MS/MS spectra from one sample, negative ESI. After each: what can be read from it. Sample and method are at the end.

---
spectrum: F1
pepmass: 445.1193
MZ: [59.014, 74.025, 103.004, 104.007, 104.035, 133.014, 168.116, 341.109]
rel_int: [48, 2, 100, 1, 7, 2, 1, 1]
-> Candidate ion formulas, none certain: C28H17N2O4-, score 0.74. Top candidate: [M-H]- of C28H18N2O4. If C28H17N2O4-: main product ions: 103.004 C3H3O4-, 59.014 C2H3O2-. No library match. Energy setting: 27.5.

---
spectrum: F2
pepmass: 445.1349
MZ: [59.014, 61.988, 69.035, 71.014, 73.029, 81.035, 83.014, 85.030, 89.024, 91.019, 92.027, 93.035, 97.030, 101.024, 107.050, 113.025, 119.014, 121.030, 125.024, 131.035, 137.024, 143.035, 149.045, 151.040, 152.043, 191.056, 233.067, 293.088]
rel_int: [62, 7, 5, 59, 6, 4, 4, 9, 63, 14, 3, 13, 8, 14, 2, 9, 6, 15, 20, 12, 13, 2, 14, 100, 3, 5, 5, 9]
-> Tentatively COC(=O)c1ccccc1OC1OC(COC2OCC(O)(CO)C2O)C(O)C(O)C1O or a related isomer (C19H26O12, [M-H]-). Estimated probability 0.51. Energy setting: 27.5.
Peaks:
  m/z 59.014 C2H3O2-
  m/z 69.035 C4H5O-
  m/z 71.014 C3H3O2-
  m/z 73.029 C3H5O2-
  m/z 85.030 C4H5O2-
  m/z 89.024 C3H5O3-
  m/z 93.035 C6H5O-
  m/z 97.030 C5H5O2-
  m/z 101.024 C4H5O3-
  m/z 113.025 C5H5O3-
  m/z 121.030 C7H5O2-
  m/z 125.024 C6H5O3-
  m/z 131.035 C5H7O4-
  m/z 137.024 C7H5O3-
  m/z 149.045 C5H9O5-
  m/z 151.040 C8H7O3-
  m/z 191.056 C7H11O6-
  m/z 233.067 C9H13O7-
  m/z 293.088 C11H17O9-
Chance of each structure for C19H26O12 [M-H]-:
  COC(=O)c1ccccc1OC1OC(COC2OCC(O)(CO)C2O)C(O)C(O)C1O, p=0.26
  Gaultherin, COC(=O)c1ccccc1OC1OC(COC2OCC(O)C(O)C2O)C(O)C(O)C1O, p=0.09
  something else, p=0.65

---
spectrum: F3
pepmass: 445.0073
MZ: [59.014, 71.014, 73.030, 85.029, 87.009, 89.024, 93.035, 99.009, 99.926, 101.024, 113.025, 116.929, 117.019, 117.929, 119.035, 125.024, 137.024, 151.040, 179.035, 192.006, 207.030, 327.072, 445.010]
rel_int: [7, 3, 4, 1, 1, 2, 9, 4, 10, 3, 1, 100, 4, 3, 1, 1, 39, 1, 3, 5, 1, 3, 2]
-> Tentative composition C22H15Cl2O4S-. Some main peaks are unassigned, so the spectrum may be mixed. Energy setting: 27.5.

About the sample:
Organism listed for the study: Ardisia japonica
Instrument: Q Exactive
Study: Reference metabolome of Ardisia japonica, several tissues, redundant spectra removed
